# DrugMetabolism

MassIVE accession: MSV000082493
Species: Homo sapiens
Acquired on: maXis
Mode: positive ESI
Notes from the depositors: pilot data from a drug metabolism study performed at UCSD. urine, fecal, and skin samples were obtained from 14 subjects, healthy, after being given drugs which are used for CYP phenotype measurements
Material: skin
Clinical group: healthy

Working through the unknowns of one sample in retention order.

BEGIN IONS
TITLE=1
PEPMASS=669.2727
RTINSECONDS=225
669.2725 100 C30H46NaO15+ precursor
667.3641 1
666.3694 1
611.2601 1
610.2554 4
609.2502 15 C28H42NaO13+ (loss of C2H4O2)
551.2405 1
550.2283 2
549.2319 6
490.2089 1
489.2085 3 C24H34NaO9+ (loss of C6H12O6)
429.1871 1 C22H30NaO7+
369.1702 1 C15H29O10+
354.1031 4
353.1000 13
347.1880 1
339.1094 1
338.2072 1
338.1049 2
337.1989 1
337.1046 16
336.2231 1
287.1626 1
227.1438 3 C16H19O+
209.1346 1
169.0997 1
END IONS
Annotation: Ion formula probably C30H46NaO15+.

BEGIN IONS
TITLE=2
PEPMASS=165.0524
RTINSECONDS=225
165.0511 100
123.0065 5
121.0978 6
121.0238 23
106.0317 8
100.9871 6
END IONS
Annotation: Ion formula probably C7H10NaO3+.

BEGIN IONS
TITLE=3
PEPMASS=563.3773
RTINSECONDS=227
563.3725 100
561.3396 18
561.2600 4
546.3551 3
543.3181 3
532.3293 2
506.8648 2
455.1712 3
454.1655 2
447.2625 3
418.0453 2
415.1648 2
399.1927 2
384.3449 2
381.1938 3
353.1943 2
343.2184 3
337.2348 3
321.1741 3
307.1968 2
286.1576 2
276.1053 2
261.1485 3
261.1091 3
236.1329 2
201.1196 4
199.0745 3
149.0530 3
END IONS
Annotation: Ion formula probably C27H56NaO10+. Another ion of the same compound would help confirm this.

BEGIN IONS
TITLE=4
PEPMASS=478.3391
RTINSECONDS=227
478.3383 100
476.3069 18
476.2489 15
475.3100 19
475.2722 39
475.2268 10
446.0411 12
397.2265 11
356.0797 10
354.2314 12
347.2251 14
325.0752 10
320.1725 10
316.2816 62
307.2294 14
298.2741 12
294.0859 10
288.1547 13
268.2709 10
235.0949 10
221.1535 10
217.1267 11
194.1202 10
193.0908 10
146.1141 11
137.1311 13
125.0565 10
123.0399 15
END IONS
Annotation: Ion formula probably C24H48NO8+. A better scan would help confirm this.

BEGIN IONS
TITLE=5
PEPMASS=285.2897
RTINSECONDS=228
285.2904 83 C17H37N2O+ precursor
283.1501 3
275.1080 6
267.2032 2
266.1434 3
257.1187 2
255.1539 2
250.1850 3
242.1780 2
241.2340 27
240.2318 100 C15H30NO+ (loss of C2H7N)
209.0504 2
184.1758 2
184.0913 2
183.1881 2
183.0978 2
178.0619 2
169.1228 2
163.0241 2
155.1776 2
152.0628 2
151.0045 2
128.9594 3
109.0951 2
100.0799 4
86.0937 2
END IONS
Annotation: Ion formula probably C17H37N2O+.
Candidates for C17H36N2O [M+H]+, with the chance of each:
- N-[3-(Dimethylamino)propyl]dodecanamide, CCCCCCCCCCCC(=O)NCCCN(C)C, p=0.12
- N-[2-(dimethylamino)ethyl]tridecanamide, CCCCCCCCCCCCC(=O)NCCN(C)C, p=0.09
- other, p=0.79

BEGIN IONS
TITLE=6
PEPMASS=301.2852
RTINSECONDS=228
301.2871 34 C17H37N2O2+ precursor
283.2274 3
283.1812 5
283.1263 4
266.1642 4
265.1965 3
246.2341 2
245.0655 4
241.2704 3
241.2358 16
240.2310 100 C15H30NO+ (loss of C2H7NO)
239.0758 3
229.1818 3
223.1716 4
206.0219 2
204.0842 3
193.1467 3
190.0956 3
183.1735 3
177.1125 3
175.0704 2
171.0484 3
152.1117 4
139.0352 2
133.0887 4
125.0562 3
123.0747 2
105.0311 4
END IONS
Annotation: Ion C17H37N2O2+, likely [M+H]+ of C17H36N2O2; structure open. A better scan would help confirm this.
Candidates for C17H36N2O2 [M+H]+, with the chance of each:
- lauramidopropyl dimethylamine oxide, CCCCCCCCCCCC(=O)NCCC[N+](C)(C)[O-], p=0.45
- other, p=0.55

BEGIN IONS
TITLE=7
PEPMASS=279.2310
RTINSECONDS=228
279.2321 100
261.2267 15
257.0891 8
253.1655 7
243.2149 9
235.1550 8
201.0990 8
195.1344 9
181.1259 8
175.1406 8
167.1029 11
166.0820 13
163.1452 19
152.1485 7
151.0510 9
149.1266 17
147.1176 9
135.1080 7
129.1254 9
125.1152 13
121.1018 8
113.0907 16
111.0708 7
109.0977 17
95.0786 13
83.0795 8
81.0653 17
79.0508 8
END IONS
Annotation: Ion formula probably C18H31O2+. A better scan would help confirm this. Some main peaks are unassigned, so the spectrum may be mixed.

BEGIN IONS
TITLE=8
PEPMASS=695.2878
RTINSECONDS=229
695.2885 100 C32H48NaO15+ precursor
693.3768 1
693.3406 1
692.4100 1
656.2537 1
637.2707 2
636.2718 9
635.2657 21 C30H44NaO13+ (loss of C2H4O2)
577.2650 1
576.2573 3
575.2439 11
515.2249 3 C26H36NaO9+ (loss of C6H12O6)
455.1938 1 C22H31O10+
451.2244 1
395.1788 2 C22H28NaO5+
383.1996 2 C18H32NaO7+
379.2101 2
373.2036 1 C15H33O10+
365.1379 1
351.2123 1
351.1860 1
337.1784 1
254.1579 1
253.1606 5
205.0957 1
177.1112 2 C8H17O4+
170.1086 1
131.0810 1
END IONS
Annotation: Ion formula probably C32H48NaO15+.

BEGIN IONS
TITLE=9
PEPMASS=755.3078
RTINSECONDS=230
755.3105 100 C34H52NaO17+ precursor
753.5087 1
753.4724 1
753.3832 1
751.4236 1
697.2910 2
696.2954 8
695.2927 20
636.2664 2
635.2681 7
576.2430 2
575.2471 4
515.2237 2
455.1995 1 C24H32NaO7+
439.1907 1
411.2178 1
395.1847 1
373.2221 1
327.1237 1
314.1822 1
313.1815 2
254.1569 1
253.1594 3 C18H21O+
210.1400 1
195.1157 1
189.1046 1
169.0987 1
149.0576 1
END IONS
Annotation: Ion formula probably C34H52NaO17+.

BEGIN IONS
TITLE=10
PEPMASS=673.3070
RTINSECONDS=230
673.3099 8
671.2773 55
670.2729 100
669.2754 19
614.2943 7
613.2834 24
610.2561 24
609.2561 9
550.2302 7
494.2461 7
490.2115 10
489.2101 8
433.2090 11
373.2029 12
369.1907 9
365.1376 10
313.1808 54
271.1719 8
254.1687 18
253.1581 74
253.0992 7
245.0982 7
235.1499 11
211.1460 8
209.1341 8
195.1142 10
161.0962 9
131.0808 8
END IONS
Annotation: Ion formula probably C32H49O15+.

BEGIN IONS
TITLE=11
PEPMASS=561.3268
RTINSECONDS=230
559.3876 20
559.3461 50
559.2985 21
559.2171 21
558.2535 18
544.3170 20
543.3225 36
525.3083 63 C28H45O9+ (loss of 2 H2O)
415.2348 34 C21H35O8+ (loss of C7H14O3)
401.2180 33 C20H33O8+ (loss of C8H16O3)
397.2094 17
387.2357 36 C20H35O7+ (loss of C8H14O4)
374.2274 41
373.2215 100 C19H33O7+ (loss of C9H16O4)
370.2365 24
369.2272 31 C20H33O6+ (loss of C8H16O5)
355.2045 24
351.2112 21
349.1948 27
331.2018 22
261.1120 20 C15H17O4+
261.0789 16 C7H17O10+
245.1395 25 C12H21O5+
227.1267 38 C12H19O4+
213.1086 46
189.1116 50 C9H17O4+
157.0826 21
149.1360 16
END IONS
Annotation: Ion C28H49O11+, likely [M+H]+ of C28H48O11; structure open. A better scan would help confirm this.

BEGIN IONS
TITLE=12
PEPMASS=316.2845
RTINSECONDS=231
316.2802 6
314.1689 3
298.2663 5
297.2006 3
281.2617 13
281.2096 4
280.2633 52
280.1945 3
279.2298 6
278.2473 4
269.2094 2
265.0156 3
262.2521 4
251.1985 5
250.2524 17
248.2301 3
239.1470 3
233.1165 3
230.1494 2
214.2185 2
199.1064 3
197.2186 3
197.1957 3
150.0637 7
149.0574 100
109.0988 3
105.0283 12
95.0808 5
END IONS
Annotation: Ion formula probably C18H38NO3+. A better scan would help confirm this. Some main peaks are unassigned, so the spectrum may be mixed.

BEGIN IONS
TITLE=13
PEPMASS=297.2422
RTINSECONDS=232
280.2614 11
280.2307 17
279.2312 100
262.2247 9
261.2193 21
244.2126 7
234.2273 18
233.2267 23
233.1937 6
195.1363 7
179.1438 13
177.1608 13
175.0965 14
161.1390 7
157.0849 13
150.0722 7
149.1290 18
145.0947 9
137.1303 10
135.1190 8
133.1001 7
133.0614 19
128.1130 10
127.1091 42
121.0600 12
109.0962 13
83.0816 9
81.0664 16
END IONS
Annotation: Ion formula C18H33O3+; adduct and structure open. A better scan would help confirm this. Some main peaks are unassigned, so the spectrum may be mixed.

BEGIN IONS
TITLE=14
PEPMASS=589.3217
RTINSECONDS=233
587.3427 8
586.3514 7
572.3082 20
571.3755 8
571.3116 57 C29H47O11+ (loss of H2O)
555.3079 8
554.3025 12
553.3019 45 C29H45O10+ (loss of 2 H2O)
535.2886 12 C29H43O9+ (loss of 3 H2O)
416.2367 11
415.2332 48 C21H35O8+ (loss of C8H14O4)
402.2209 41
401.2171 100 C20H33O8+ (loss of C9H16O4)
398.2228 8
397.2220 46 C21H33O7+ (loss of C8H16O5)
384.2072 21
383.2070 65 C20H31O7+
365.1925 10 C20H29O6+
351.2199 18
287.1610 9 C18H23O3+
261.1072 10
227.1268 79 C12H19O4+
225.1488 7 C13H21O3+
213.1119 31 C11H17O4+
183.1131 9
171.0998 17 C9H15O3+
157.0817 7
153.0887 10 C9H13O2+
END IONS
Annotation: Ion formula probably C29H49O12+.

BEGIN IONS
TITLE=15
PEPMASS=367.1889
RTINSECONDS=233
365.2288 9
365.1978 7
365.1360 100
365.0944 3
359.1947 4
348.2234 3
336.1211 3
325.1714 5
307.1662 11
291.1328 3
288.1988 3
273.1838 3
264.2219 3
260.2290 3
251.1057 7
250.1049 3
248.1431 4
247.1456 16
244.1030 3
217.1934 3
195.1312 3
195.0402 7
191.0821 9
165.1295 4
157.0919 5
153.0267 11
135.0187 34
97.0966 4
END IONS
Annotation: Ion formula probably C16H32O7P+. A better scan would help confirm this.
